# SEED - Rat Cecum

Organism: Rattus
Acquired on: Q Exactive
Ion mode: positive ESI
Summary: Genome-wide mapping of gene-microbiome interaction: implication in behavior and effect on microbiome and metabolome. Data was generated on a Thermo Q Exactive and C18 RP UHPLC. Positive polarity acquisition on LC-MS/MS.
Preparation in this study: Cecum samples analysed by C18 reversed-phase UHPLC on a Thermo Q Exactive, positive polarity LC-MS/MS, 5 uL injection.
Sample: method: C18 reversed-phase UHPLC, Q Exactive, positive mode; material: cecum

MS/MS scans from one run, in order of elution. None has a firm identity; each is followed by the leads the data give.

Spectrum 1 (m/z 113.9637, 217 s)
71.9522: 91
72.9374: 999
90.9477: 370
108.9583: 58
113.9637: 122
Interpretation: Reads as inorganic or metal-containing ion.

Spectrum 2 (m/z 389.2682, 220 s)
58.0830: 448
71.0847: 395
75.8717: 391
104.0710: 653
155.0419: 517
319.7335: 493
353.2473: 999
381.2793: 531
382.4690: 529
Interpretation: Ion C24H37O4+, likely [M+H]+ of C24H36O4; structure open.

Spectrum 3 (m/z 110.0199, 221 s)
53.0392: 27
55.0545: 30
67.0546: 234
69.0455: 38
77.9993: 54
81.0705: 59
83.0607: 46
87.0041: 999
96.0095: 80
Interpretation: Probably not a sample metabolite as such: magnesium adduct ion, MgC2H4N3O+. A better scan would help confirm this.

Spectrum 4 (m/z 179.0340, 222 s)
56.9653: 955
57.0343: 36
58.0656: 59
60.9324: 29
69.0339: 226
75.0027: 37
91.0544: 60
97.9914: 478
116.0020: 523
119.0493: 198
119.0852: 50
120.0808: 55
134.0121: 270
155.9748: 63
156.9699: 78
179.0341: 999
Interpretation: Ion formula probably C9H7O4+. The call may need more than this one scan. Much of the strong signal is not assigned to this ion.

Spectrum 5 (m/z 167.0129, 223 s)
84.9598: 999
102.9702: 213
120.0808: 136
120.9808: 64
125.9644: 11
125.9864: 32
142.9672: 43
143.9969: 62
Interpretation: Probably not a sample metabolite as such: calcium adduct ion, CaC5H7N2O2+.

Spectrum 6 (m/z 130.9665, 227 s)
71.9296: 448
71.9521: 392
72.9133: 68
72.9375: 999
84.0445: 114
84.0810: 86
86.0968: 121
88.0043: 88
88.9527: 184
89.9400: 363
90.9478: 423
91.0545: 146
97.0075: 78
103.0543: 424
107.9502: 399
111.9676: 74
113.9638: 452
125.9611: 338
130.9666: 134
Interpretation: Probably not a sample metabolite as such: iron adduct ion, FeC2H5NO2+.

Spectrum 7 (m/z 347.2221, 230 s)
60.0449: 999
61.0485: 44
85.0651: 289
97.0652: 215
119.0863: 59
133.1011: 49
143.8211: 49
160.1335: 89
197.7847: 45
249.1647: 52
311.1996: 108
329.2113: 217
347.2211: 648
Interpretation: Ion formula probably C21H31O4+. A better scan would help confirm this.

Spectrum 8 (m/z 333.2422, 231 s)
81.0700: 34 C6H9+
95.0856: 40 C7H11+
107.0855: 69 C8H11+
109.1011: 33 C8H13+
119.0858: 32 C9H11+
121.1011: 55 C9H13+
131.0857: 38 C10H11+
133.1010: 44 C10H13+
135.1168: 90 C10H15+
145.1012: 59 C11H13+
147.1167: 62 C11H15+
159.1171: 63 C12H15+
161.1327: 48 C12H17+
171.1173: 35 C13H15+
173.1323: 41 C13H17+
189.1272: 40 C13H17O+
267.2100: 57 C20H27+ (CH6O3 lost)
279.2115: 35 C21H27+ (3 H2O lost)
285.2209: 102 C20H29O+ (CH4O2 lost)
297.2207: 102 C21H29O+ (2 H2O lost)
315.2325: 46 C21H31O2+ (H2O lost)
333.2423: 999 C21H33O3+ (precursor)
Interpretation: Tentatively Alfaxalone, CC(=O)C1CCC2C3CCC4CC(O)CCC4(C)C3C(=O)CC12C or a related isomer (C21H32O3, [M+H]+). Likely class: Steroids and steroid derivatives.
Candidates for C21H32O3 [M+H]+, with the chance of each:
- Alfaxalone, CC(=O)C1CCC2C3CCC4CC(O)CCC4(C)C3C(=O)CC12C, p=47%
- CC(=O)C1CCC2C3CCC4CC(O)CCC4(C)C3C3OC3C12C, p=6%
- none of these, p=47%

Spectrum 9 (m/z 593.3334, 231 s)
83.0857: 12
121.0889: 11
126.0914: 17
164.0705: 22
180.1023: 16
225.1385: 11
271.1442: 37
285.1593: 83 C17H21N2O2+
301.1542: 11
325.1543: 15
343.1655: 408 C19H23N2O4+
344.1730: 999 C19H24N2O4+•
345.1764: 104
468.2493: 103 C26H34N3O5+
469.2567: 57
593.3336: 122 C33H45N4O6+ (precursor)
Interpretation: Ion C33H45N4O6+, likely [M+H]+ of C33H44N4O6; structure open. Likely class: Tetrapyrroles and derivatives.
Candidates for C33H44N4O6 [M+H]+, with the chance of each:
- CCC1=C(C)C(Cc2[nH]c(C=C3N=C(CC4NC(=O)C(C)C4CC)C(C)=C3CCC(=O)O)c(CCC(=O)O)c2C)NC1=O (in silico), p=16%
- none of these, p=84%

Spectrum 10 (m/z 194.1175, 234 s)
58.0656: 201 C3H8N+
59.0734: 8
71.9522: 151
107.0491: 30 C7H7O+ (C4H9NO lost)
111.9682: 32
112.9784: 42
129.9789: 13
130.9890: 46
133.1001: 11
135.0440: 666 C8H7O2+ (C3H9N lost)
136.0475: 12
148.9763: 9
194.1176: 999 C11H16NO2+ (precursor)
Interpretation: Ion C11H16NO2+, likely [M]+ of C11H16NO2; structure open.
Candidates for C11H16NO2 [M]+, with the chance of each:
- (4-carboxyphenyl)methyl-trimethylazanium, C[N+](C)(C)Cc1ccc(C(=O)O)cc1, p=48%
- (3-carboxyphenyl)methyl-trimethylazanium, C[N+](C)(C)Cc1cccc(C(=O)O)c1, p=3%
- none of these, p=49%

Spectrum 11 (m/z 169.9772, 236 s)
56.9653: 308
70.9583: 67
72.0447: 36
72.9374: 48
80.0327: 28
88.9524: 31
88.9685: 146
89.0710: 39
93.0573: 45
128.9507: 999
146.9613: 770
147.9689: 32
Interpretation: Reads as inorganic or metal-containing ion.

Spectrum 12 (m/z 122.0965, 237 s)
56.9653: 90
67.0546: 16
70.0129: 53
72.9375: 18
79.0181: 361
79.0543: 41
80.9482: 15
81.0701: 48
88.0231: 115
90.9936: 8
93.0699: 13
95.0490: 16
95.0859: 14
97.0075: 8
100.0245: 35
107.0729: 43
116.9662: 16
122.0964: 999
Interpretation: Ion C8H12N+, likely [M+H]+ of C8H11N; structure open.

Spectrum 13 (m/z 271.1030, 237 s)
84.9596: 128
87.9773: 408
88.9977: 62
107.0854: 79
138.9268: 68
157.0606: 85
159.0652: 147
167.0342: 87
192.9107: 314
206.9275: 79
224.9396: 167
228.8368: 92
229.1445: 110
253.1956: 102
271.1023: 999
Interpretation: By mass alone: 157.0606 C6H9N2O3+.

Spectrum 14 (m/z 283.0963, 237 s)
69.0340: 14
137.0238: 35
179.0339: 999 C9H7O4+
180.0384: 30
197.0442: 133
241.0868: 14
283.0962: 203 C17H15O4+ (precursor)
Interpretation: Ion C17H15O4+, likely [M+H]+ of C17H14O4; structure open.

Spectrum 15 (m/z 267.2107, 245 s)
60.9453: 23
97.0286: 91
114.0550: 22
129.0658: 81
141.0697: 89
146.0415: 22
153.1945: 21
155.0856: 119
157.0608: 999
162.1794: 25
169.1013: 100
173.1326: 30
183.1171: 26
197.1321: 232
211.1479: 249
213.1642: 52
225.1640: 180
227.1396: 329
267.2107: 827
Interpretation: The ion is C20H27+. A better scan would help confirm this.

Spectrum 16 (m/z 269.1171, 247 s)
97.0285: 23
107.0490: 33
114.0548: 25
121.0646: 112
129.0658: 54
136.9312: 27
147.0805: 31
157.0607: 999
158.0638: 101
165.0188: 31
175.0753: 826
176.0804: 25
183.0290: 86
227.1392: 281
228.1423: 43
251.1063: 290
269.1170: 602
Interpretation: The ion is C17H17O3+. A better scan would help confirm this.

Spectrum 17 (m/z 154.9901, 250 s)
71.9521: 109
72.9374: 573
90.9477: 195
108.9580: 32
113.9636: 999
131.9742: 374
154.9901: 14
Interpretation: Reads as inorganic or metal-containing ion.

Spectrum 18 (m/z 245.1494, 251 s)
55.0547: 31
57.0703: 82 C4H9+
61.0400: 707
69.0702: 657 C5H9+
71.0494: 19
71.0858: 157 C5H11+
86.0965: 82 C5H12N+
87.0189: 68 C2H3N2O2+
87.0805: 56 C5H11O+
111.1167: 386 C8H15+
114.0547: 21
139.1116: 999 C9H15O+
140.1151: 46
156.1383: 197 C9H18NO+ (C2H3NO3 lost)
157.0608: 27
157.1223: 197 C9H17O2+ (C2H4N2O2 lost)
182.1172: 41 C10H16NO2+ (CH5NO2 lost)
184.1335: 35
199.1438: 90 C10H19N2O2+ (CH2O2 lost)
203.1279: 24
227.1389: 93 C11H19N2O3+ (H2O lost)
245.1496: 59 C11H21N2O4+ (precursor)
Interpretation: [M+H]+ of C11H20N2O4; best candidate, uncertain: 2-(carbamoylcarbamoyl)-2-ethyl-3-methylhexanoic acid, CCCC(C)C(CC)(C(=O)O)C(=O)NC(N)=O. Likely class: Carboxylic acids and derivatives.
Candidates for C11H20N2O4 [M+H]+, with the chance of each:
- 2-(carbamoylcarbamoyl)-2-ethyl-3-methylhexanoic acid, CCCC(C)C(CC)(C(=O)O)C(=O)NC(N)=O, p=67%
- none of these, p=33%

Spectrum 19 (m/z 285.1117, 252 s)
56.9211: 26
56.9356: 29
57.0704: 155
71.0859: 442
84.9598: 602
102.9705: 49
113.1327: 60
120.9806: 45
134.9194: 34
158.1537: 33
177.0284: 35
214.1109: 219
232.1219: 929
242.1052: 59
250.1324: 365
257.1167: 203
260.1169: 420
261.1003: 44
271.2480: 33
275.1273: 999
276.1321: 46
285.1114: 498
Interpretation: Probably not a sample metabolite as such: calcium adduct ion, CaC11H21N2O4+.

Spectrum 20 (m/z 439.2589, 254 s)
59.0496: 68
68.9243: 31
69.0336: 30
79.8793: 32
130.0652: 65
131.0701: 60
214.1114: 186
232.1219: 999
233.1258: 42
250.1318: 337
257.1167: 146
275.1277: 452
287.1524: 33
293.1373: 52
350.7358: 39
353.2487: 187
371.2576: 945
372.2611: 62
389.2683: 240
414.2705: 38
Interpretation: By mass alone: 131.0701 C6H11O3+, 130.0652 C9H8N+, 59.0496 C3H7O+.

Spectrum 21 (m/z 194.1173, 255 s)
56.9651: 13
58.0655: 201 C3H8N+
71.9521: 125
107.0493: 24
111.9682: 36
112.9668: 10
112.9784: 39
129.9789: 8
130.9891: 65
133.1009: 13
135.0440: 697 C8H7O2+ (C3H9N lost)
136.0472: 34
171.0325: 8
175.1115: 8
189.0430: 45
194.1174: 999 C11H16NO2+ (precursor)
Interpretation: Ion C11H16NO2+, likely [M]+ of C11H16NO2; structure open.
Candidates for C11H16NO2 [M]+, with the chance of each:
- (4-carboxyphenyl)methyl-trimethylazanium, C[N+](C)(C)Cc1ccc(C(=O)O)cc1, p=48%
- (3-carboxyphenyl)methyl-trimethylazanium, C[N+](C)(C)Cc1cccc(C(=O)O)c1, p=3%
- none of these, p=49%

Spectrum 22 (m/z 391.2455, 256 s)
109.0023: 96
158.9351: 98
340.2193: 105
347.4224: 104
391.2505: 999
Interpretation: Ion formula probably C21H36NaO5+. This ion alone may not settle the call.
